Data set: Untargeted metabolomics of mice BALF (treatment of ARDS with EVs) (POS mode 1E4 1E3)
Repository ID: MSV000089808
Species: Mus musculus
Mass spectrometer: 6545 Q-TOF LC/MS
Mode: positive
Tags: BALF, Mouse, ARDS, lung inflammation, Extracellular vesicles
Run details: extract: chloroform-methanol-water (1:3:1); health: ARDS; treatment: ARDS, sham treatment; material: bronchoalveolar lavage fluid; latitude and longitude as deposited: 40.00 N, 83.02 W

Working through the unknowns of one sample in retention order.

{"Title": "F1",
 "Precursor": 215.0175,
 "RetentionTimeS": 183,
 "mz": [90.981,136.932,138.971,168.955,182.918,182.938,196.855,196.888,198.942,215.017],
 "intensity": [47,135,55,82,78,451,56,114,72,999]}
Reads as inorganic or metal-containing ion.

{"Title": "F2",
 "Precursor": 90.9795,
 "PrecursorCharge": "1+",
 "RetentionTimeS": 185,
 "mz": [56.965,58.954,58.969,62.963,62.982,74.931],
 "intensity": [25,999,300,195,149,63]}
Reads as inorganic or metal-containing ion.

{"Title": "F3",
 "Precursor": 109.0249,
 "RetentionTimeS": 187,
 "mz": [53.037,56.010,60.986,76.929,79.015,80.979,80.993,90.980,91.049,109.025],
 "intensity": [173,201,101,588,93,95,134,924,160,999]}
Precursor loses C2H4 to 80.993, CH2O to 79.015. No formula scored well. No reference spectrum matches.
